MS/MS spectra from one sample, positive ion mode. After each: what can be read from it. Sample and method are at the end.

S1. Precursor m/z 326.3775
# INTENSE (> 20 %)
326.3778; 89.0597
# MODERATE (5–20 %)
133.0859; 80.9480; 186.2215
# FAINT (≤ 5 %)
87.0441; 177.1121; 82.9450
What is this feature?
Composition C22H48N+; not identified further. Elutes at 300 s.

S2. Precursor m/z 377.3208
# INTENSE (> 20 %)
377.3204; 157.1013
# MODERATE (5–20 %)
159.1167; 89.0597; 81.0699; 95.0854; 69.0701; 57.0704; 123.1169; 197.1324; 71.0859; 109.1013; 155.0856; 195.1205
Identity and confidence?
Small ions: 159.1167 C12H15+, 157.1013 C12H13+, 155.0856 C12H11+, 123.1169 C9H15+, 109.1013 C8H13+, 95.0854 C7H11+, 89.0597 C4H9O2+, 81.0699 C6H9+, 71.0859 C5H11+, 69.0701 C5H9+, 57.0704 C4H9+. Candidate ion formulas, none certain: C28H41+ (score 0.30, explains 79%). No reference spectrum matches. Elutes at 303 s.

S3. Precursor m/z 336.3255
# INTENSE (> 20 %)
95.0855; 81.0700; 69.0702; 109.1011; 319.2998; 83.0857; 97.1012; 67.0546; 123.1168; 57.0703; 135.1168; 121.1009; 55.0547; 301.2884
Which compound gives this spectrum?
Tentatively the lipid FA 22:2 amide (C22H41NO, [M+H]+). Elutes at 302 s.
Peaks: m/z 55.0547 C4H7+; m/z 57.0703 C4H9+; m/z 67.0546 C5H7+; m/z 69.0702 C5H9+; m/z 81.0700 C6H9+; m/z 83.0857 C6H11+; m/z 95.0855 C7H11+; m/z 97.1012 C7H13+; m/z 109.1011 C8H13+; m/z 121.1009 C9H13+; m/z 123.1168 C9H15+; m/z 135.1168 C10H15+; m/z 301.2884 C22H37+; m/z 319.2998 C22H39O+

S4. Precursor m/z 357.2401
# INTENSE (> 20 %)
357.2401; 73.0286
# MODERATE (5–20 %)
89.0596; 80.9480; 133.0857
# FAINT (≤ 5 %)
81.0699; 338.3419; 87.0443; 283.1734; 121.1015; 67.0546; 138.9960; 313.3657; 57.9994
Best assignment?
Small ions: 121.1015 C9H13+, 89.0596 C4H9O2+, 87.0443 C4H7O2+, 81.0699 C6H9+, 73.0286 C3H5O2+, 67.0546 C5H7+. Formula: undetermined. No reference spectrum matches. Elutes at 300 s.

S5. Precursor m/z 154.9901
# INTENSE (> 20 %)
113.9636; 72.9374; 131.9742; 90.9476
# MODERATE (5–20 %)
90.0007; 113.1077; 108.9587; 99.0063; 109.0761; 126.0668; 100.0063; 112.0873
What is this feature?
Reads as iron adduct ion (FeC4H7N2O+). Elutes at 307 s.

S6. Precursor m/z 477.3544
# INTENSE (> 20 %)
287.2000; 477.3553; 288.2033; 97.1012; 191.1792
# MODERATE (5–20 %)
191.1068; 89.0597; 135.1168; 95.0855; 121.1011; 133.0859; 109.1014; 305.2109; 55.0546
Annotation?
Small ions: 135.1168 C10H15+, 133.0859 C6H13O3+, 121.1011 C9H13+, 109.1014 C8H13+, 97.1012 C7H13+, 95.0855 C7H11+, 89.0597 C4H9O2+, 55.0546 C4H7+. Formula: undetermined. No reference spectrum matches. Elutes at 294 s.

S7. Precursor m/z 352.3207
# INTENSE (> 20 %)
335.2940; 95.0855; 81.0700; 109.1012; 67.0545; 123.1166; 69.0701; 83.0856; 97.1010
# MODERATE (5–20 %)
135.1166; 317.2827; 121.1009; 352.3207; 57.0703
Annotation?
Tentatively the lipid FA 22:3 (C22H38O2, [M+NH4]+). Elutes at 310 s.
Peaks: m/z 57.0703 C4H9+; m/z 67.0545 C5H7+; m/z 69.0701 C5H9+; m/z 81.0700 C6H9+; m/z 83.0856 C6H11+; m/z 95.0855 C7H11+; m/z 97.1010 C7H13+; m/z 109.1012 C8H13+; m/z 121.1009 C9H13+; m/z 123.1166 C9H15+; m/z 135.1166 C10H15+; m/z 317.2827 C22H37O+; m/z 335.2940 C22H39O2+; m/z 352.3207 C22H42NO2+ (precursor)

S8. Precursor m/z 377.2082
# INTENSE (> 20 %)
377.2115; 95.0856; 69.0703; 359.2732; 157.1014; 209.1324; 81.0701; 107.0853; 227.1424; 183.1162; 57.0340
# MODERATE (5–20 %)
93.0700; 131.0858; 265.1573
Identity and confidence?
Ion formula probably C20H34KO4+. Elutes at 294 s.
Peaks: m/z 57.0340 C3H5O+; m/z 69.0703 C5H9+; m/z 81.0701 C6H9+; m/z 93.0700 C7H9+; m/z 95.0856 C7H11+; m/z 107.0853 C8H11+; m/z 131.0858 C10H11+; m/z 157.1014 C12H13+; m/z 183.1162 C14H15+; m/z 265.1573 C14H26KO2+; m/z 377.2115 C20H34KO4+ (precursor)

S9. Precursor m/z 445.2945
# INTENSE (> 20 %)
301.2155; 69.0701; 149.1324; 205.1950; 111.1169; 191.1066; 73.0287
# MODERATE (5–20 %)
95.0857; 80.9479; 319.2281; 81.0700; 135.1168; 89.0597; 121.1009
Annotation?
C27H41O5+; most likely C27H40O5 as [M+H]+. No structure assigned. Likely class: Prenol lipids. Elutes at 310 s.
Peaks: m/z 69.0701 C5H9+; m/z 73.0287 C3H5O2+; m/z 81.0700 C6H9+; m/z 95.0857 C7H11+; m/z 111.1169 C8H15+; m/z 121.1009 C9H13+; m/z 135.1168 C10H15+; m/z 149.1324 C11H17+; m/z 191.1066 C12H15O2+; m/z 205.1950 C15H25+; m/z 301.2155 C20H29O2+; m/z 319.2281 C20H31O3+
Ranked candidates for C27H40O5 [M+H]+: CC(C)CC=CC(C)C1CCC2C(=CC(=O)OC3(C)CCC(O)CC3=O)C(=O)CCC21C 38%; none of these 62%

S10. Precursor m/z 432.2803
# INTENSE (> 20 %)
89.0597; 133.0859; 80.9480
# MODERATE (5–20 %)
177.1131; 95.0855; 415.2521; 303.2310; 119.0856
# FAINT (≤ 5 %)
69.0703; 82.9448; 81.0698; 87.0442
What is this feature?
[M+NH4]+ of C18H38O10, probably Nonaethylene glycol, OCCOCCOCCOCCOCCOCCOCCOCCOCCO. Likely class: Organooxygen compounds. Elutes at 306 s.
Peaks: m/z 69.0703 C5H9+; m/z 81.0698 C6H9+; m/z 87.0442 C4H7O2+; m/z 89.0597 C4H9O2+ from *CCOCCO; m/z 95.0855 C7H11+; m/z 119.0856 C9H11+; m/z 133.0859 C6H13O3+ from *CCOCCOCCO; m/z 415.2521 C18H39O10+
Ranked candidates for C18H38O10 [M+NH4]+: Nonaethylene glycol, OCCOCCOCCOCCOCCOCCOCCOCCOCCO 84%; none of these 16%

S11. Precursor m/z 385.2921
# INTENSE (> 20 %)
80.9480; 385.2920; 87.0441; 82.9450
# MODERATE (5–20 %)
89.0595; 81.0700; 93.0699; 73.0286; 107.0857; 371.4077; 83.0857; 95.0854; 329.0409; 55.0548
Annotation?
Composition C20H42NaO5+; not identified further. Another ion of the same compound would help confirm this. Elutes at 299 s.

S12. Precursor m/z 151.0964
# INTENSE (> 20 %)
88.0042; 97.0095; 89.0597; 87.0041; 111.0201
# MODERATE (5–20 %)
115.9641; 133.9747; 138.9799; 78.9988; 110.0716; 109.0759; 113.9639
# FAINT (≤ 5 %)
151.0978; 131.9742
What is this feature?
Composition C6H15O4+; not identified further. Some main peaks are unassigned, so the spectrum may be mixed. Elutes at 313 s.

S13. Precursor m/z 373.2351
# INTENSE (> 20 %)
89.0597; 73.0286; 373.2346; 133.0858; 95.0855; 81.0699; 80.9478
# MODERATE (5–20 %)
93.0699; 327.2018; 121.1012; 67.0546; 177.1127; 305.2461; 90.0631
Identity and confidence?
Small ions: 133.0858 C6H13O3+, 121.1012 C9H13+, 95.0855 C7H11+, 93.0699 C7H9+, 89.0597 C4H9O2+, 81.0699 C6H9+, 73.0286 C3H5O2+, 67.0546 C5H7+. Formula: undetermined. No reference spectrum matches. Elutes at 302 s.

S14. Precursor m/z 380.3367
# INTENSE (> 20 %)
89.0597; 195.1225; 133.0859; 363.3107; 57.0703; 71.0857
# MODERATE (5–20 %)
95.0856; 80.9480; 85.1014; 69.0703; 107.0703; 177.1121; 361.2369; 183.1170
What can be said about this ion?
Likely 3,6,9,12-Tetraoxatetracosan-1-ol, CCCCCCCCCCCCOCCOCCOCCOCCO or a close isomer (C20H42O5, [M+NH4]+). Likely class: Organooxygen compounds. Elutes at 293 s.
Peaks: m/z 57.0703 C4H9+; m/z 69.0703 C5H9+; m/z 71.0857 C5H11+; m/z 85.1014 C6H13+; m/z 95.0856 C7H11+; m/z 107.0703 C4H11O3+; m/z 195.1225 C8H19O5+; m/z 363.3107 C20H43O5+
Ranked candidates for C20H42O5 [M+NH4]+: 3,6,9,12-Tetraoxatetracosan-1-ol, CCCCCCCCCCCCOCCOCCOCCOCCO 79%; 2-[2-[2-[2-(3-methylundecoxy)ethoxy]ethoxy]ethoxy]ethanol, CCCCCCCCC(C)CCOCCOCCOCCOCCO 6%; none of these 15%

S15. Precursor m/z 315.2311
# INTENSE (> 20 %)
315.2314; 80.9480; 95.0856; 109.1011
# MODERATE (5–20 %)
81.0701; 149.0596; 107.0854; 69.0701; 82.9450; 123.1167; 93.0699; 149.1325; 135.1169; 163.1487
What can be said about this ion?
Composition C21H31O2+; not identified further. Elutes at 309 s.
Peaks: m/z 69.0701 C5H9+; m/z 81.0701 C6H9+; m/z 93.0699 C7H9+; m/z 95.0856 C7H11+; m/z 107.0854 C8H11+; m/z 109.1011 C8H13+; m/z 123.1167 C9H15+; m/z 135.1169 C10H15+; m/z 149.0596 C9H9O2+; m/z 149.1325 C11H17+; m/z 163.1487 C12H19+; m/z 315.2314 C21H31O2+ (precursor)

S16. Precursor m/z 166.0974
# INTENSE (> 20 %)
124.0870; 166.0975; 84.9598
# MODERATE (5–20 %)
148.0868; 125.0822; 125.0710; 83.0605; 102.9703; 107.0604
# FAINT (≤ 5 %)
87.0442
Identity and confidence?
C8H12N3O+; most likely C8H11N3O as [M+H]+. No structure assigned. Elutes at 300 s.
Peaks: m/z 83.0605 C4H7N2+; m/z 107.0604 C6H7N2+; m/z 124.0870 C6H10N3+; m/z 125.0710 C6H9N2O+; m/z 148.0868 C8H10N3+; m/z 166.0975 C8H12N3O+ (precursor)
Ranked candidates for C8H11N3O [M+H]+: N-(2,4-diaminophenyl)acetamide, CC(=O)Nc1ccc(N)cc1N 8%; CC(=O)Nc1cnc(C)nc1C (in silico) 5%; N-(2,5-dimethylpyrimidin-4-yl)acetamide, CC(=O)Nc1nc(C)ncc1C (in silico) 3%; none of these 84%

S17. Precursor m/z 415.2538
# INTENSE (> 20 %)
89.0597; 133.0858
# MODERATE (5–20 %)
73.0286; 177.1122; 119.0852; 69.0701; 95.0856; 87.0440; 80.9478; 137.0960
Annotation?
[M+H]+ of C18H38O10, probably Nonaethylene glycol, OCCOCCOCCOCCOCCOCCOCCOCCOCCO. Likely class: Organooxygen compounds. Elutes at 306 s.
Peaks: m/z 69.0701 C5H9+; m/z 73.0286 C3H5O2+; m/z 87.0440 C4H7O2+; m/z 89.0597 C4H9O2+ from *CCOCCO; m/z 95.0856 C7H11+; m/z 119.0852 C9H11+; m/z 133.0858 C6H13O3+ from *CCOCCOCCO; m/z 137.0960 C9H13O+; m/z 177.1122 C8H17O4+ from *CCOCCOCCOCCO
Ranked candidates for C18H38O10 [M+H]+: Nonaethylene glycol, OCCOCCOCCOCCOCCOCCOCCOCCOCCO 86%; none of these 14%

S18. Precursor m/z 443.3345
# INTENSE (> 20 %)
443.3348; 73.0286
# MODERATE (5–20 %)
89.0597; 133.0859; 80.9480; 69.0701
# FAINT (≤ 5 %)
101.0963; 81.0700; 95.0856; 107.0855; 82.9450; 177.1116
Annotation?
C23H48NaO6+; most likely C23H48O6 as [M+Na]+. No structure assigned. Likely class: Organooxygen compounds. Another ion of the same compound would help confirm this. Elutes at 312 s.
Peaks: m/z 69.0701 C5H9+; m/z 73.0286 C3H5O2+; m/z 81.0700 C6H9+; m/z 95.0856 C7H11+; m/z 101.0963 C6H13O+; m/z 107.0855 C8H11+; m/z 443.3348 C23H48NaO6+ (precursor)

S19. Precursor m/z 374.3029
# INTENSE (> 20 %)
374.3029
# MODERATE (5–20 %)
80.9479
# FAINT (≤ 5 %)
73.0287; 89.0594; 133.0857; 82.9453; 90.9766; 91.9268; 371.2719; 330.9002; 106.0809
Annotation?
Composition C22H41NNaO2+; not identified further. Another ion of the same compound would help confirm this. Elutes at 311 s.

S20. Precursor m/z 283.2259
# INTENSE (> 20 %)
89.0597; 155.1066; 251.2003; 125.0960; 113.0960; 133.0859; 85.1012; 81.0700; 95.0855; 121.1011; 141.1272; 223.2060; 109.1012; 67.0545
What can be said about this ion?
Tentatively the lipid FA 16:2;O methyl ester (C17H30O3, [M+H]+). Elutes at 295 s.
Peaks: m/z 67.0545 C5H7+; m/z 81.0700 C6H9+; m/z 85.1012 C6H13+; m/z 95.0855 C7H11+; m/z 109.1012 C8H13+; m/z 113.0960 C7H13O+; m/z 121.1011 C9H13+; m/z 125.0960 C8H13O+; m/z 141.1272 C9H17O+; m/z 155.1066 C9H15O2+; m/z 223.2060 C15H27O+; m/z 251.2003 C16H27O2+

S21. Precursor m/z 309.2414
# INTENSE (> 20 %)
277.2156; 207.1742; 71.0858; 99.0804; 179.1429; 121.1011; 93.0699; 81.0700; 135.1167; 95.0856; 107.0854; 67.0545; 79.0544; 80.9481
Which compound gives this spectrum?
Tentatively the lipid FA 18:3;O methyl ester (C19H32O3, [M+H]+). Elutes at 309 s.
Peaks: m/z 67.0545 C5H7+; m/z 71.0858 C5H11+; m/z 79.0544 C6H7+; m/z 81.0700 C6H9+; m/z 93.0699 C7H9+; m/z 95.0856 C7H11+; m/z 99.0804 C6H11O+; m/z 107.0854 C8H11+; m/z 121.1011 C9H13+; m/z 135.1167 C10H15+; m/z 179.1429 C12H19O+; m/z 207.1742 C14H23O+; m/z 277.2156 C18H29O2+

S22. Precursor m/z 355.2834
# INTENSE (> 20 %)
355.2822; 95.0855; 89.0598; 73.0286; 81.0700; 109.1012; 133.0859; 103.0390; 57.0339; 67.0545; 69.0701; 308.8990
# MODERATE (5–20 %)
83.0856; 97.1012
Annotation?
C21H39O4+; most likely C21H38O4 as [M+H]+. No structure assigned. A better scan would help confirm this. Elutes at 303 s.
Peaks: m/z 57.0339 C3H5O+; m/z 67.0545 C5H7+; m/z 69.0701 C5H9+; m/z 73.0286 C3H5O2+; m/z 81.0700 C6H9+; m/z 83.0856 C6H11+; m/z 95.0855 C7H11+; m/z 97.1012 C7H13+; m/z 103.0390 C4H7O3+; m/z 109.1012 C8H13+; m/z 355.2822 C21H39O4+ (precursor)

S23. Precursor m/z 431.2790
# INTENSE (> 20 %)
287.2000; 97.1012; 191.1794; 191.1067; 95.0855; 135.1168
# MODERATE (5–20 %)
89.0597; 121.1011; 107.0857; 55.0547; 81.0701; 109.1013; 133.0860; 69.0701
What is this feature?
Ion formula probably C26H39O5+. Elutes at 296 s.
Peaks: m/z 55.0547 C4H7+; m/z 69.0701 C5H9+; m/z 81.0701 C6H9+; m/z 95.0855 C7H11+; m/z 97.1012 C7H13+; m/z 107.0857 C8H11+; m/z 109.1013 C8H13+; m/z 121.1011 C9H13+; m/z 135.1168 C10H15+; m/z 191.1067 C12H15O2+; m/z 191.1794 C14H23+; m/z 287.2000 C19H27O2+

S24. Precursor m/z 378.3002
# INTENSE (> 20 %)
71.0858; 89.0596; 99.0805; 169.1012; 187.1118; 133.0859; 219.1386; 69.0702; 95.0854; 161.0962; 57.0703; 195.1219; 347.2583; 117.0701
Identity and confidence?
Composition C23H40NO3+; not identified further. A better scan would help confirm this. Elutes at 309 s.
Peaks: m/z 57.0703 C4H9+; m/z 69.0702 C5H9+; m/z 71.0858 C5H11+; m/z 95.0854 C7H11+; m/z 99.0805 C6H11O+; m/z 117.0701 C9H9+; m/z 161.0962 C11H13O+; m/z 169.1012 C13H13+; m/z 187.1118 C13H15O+; m/z 219.1386 C14H19O2+; m/z 347.2583 C22H35O3+

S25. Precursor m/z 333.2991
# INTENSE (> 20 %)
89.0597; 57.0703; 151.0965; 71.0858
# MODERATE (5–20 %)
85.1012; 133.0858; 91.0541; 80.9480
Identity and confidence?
Tentatively 2-[2-(2-tridecoxyethoxy)ethoxy]ethanol, CCCCCCCCCCCCCOCCOCCOCCO or a related isomer (C19H40O4, [M+H]+). Likely class: Organooxygen compounds. Elutes at 313 s.
Peaks: m/z 57.0703 C4H9+; m/z 71.0858 C5H11+; m/z 85.1012 C6H13+; m/z 91.0541 C7H7+; m/z 151.0965 C6H15O4+
Ranked candidates for C19H40O4 [M+H]+: 2-[2-(2-tridecoxyethoxy)ethoxy]ethanol, CCCCCCCCCCCCCOCCOCCOCCO 64%; 2-[2-[2-(11-methyldodecoxy)ethoxy]ethoxy]ethanol, CC(C)CCCCCCCCCCOCCOCCOCCO 4%; none of these 32%

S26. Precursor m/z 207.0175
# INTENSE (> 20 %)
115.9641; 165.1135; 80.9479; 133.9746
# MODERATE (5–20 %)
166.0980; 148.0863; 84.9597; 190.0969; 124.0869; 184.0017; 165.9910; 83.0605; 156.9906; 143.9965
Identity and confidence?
Small ions: 83.0605 C4H7N2+. Formula: undetermined. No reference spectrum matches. Elutes at 312 s.

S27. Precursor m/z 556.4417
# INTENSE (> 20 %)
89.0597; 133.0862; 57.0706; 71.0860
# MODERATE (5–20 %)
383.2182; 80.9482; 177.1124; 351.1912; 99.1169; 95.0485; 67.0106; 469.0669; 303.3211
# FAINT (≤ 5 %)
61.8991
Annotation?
Likely Octaethylene glycol monododecyl ether, CCCCCCCCCCCCOCCOCCOCCOCCOCCOCCOCCOCCO or a close isomer (C28H58O9, [M+NH4]+). Likely class: Organooxygen compounds. Elutes at 295 s.
Peaks: m/z 57.0706 C4H9+; m/z 71.0860 C5H11+; m/z 89.0597 C4H9O2+; m/z 95.0485 C6H7O+; m/z 99.1169 C7H15+; m/z 133.0862 C6H13O3+; m/z 177.1124 C8H17O4+
Ranked candidates for C28H58O9 [M+NH4]+: Octaethylene glycol monododecyl ether, CCCCCCCCCCCCOCCOCCOCCOCCOCCOCCOCCOCCO 71%; none of these 29%

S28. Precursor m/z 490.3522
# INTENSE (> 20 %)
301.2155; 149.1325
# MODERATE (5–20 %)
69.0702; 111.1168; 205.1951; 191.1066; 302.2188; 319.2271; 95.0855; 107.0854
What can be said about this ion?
Ion formula probably C29H48NO5+. Elutes at 307 s.
Peaks: m/z 69.0702 C5H9+; m/z 95.0855 C7H11+; m/z 107.0854 C8H11+; m/z 111.1168 C8H15+; m/z 149.1325 C11H17+; m/z 191.1066 C12H15O2+; m/z 205.1951 C15H25+; m/z 301.2155 C20H29O2+; m/z 319.2271 C20H31O3+

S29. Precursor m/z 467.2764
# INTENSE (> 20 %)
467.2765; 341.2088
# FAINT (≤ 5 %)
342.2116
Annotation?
C27H40NaO5+; most likely C27H40O5 as [M+Na]+. No structure assigned. Another ion of the same compound would help confirm this. Elutes at 307 s.
Peaks: m/z 341.2088 C20H30NaO3+; m/z 467.2765 C27H40NaO5+ (precursor)

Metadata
Source given for the study: environmental samples
MS platform: Q Exactive
Preparation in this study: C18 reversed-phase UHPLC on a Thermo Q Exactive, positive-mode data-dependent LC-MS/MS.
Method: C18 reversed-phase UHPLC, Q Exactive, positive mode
Title: EMP 500 Metabolomics
